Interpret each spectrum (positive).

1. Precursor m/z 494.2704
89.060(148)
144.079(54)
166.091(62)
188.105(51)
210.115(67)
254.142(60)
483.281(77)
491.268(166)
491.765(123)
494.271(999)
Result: Tentative composition C24H41NNaO8+. Another ion of the same compound would help confirm this. tR 197 s.

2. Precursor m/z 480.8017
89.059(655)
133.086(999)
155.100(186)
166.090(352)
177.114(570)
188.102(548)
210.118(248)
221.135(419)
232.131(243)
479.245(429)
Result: Small ions: 133.086 C6H13O3+, 89.059 C4H9O2+. tR 197 s.

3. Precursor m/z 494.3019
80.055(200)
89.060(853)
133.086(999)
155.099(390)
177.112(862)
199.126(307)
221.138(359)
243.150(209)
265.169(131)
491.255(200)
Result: Small ions: 133.086 C6H13O3+, 89.060 C4H9O2+. tR 198 s.

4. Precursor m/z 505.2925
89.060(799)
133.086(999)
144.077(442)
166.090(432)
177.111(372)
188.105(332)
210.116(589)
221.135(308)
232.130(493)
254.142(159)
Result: Small ions: 133.086 C6H13O3+, 89.060 C4H9O2+. tR 198 s.

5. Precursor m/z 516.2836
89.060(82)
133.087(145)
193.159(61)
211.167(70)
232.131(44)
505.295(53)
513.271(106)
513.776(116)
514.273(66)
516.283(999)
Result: Tentative composition C22H46NO10S+. This scan alone may not settle the call. tR 199 s.

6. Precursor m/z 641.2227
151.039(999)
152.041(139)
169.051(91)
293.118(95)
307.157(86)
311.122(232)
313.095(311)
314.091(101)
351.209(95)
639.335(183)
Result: Likely formula C33H36O13 ([M+H]+, ion C33H37O13+). This scan alone may not settle the call. tR 200 s.
Peaks: 351.209: C27H27+; 151.039: C8H7O3+

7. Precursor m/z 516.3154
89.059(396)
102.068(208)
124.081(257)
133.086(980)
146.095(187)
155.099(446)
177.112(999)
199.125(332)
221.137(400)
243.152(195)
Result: Tentative composition C26H46NO9+. This scan alone may not settle the call. tR 201 s.
Peaks: 221.137: C10H21O5+; 177.112: C8H17O4+; 133.086: C6H13O3+; 89.059: C4H9O2+

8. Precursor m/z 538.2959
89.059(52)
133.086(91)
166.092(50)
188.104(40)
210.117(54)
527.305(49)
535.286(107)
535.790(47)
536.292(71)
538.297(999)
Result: Tentative composition C26H45NNaO9+. Another ion of the same compound would help confirm this. tR 201 s.

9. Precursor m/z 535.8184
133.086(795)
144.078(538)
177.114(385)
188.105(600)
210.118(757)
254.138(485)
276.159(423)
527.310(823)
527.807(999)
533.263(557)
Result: Small ions: 133.086 C6H13O3+. tR 201 s.

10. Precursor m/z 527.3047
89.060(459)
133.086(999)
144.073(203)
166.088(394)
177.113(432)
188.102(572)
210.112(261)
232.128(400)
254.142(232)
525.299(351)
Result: Tentative composition C24H47O12+. This scan alone may not settle the call. Much of the strong signal is not assigned to this ion. tR 202 s.

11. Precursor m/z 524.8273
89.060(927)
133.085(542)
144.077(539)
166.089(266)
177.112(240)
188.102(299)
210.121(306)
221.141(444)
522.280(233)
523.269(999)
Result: Small ions: 89.060 C4H9O2+. tR 202 s.

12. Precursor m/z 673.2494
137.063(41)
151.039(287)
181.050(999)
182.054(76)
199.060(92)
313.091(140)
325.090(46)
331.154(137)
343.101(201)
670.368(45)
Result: Likely formula C34H40O14 ([M+H]+, ion C34H41O14+). tR 202 s.
Peaks: 343.101: C15H19O9+; 331.154: C19H23O5+; 313.091: C14H17O8+; 199.060: C9H11O5+; 181.050: C9H9O4+; 151.039: C8H7O3+

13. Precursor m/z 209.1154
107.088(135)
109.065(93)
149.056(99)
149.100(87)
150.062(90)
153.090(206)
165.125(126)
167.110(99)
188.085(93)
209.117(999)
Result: Losses from the precursor: CO2 to 165.125. Small ions: 109.065 C7H9O+. tR 203 s.

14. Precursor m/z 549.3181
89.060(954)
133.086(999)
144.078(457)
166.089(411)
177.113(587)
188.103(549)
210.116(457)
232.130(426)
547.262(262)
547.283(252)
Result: Small ions: 133.086 C6H13O3+, 89.060 C4H9O2+. tR 204 s.

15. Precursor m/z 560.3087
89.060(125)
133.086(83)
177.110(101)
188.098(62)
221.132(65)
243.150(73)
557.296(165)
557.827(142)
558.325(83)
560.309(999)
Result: Small ions: 133.086 C6H13O3+, 89.060 C4H9O2+. tR 204 s.
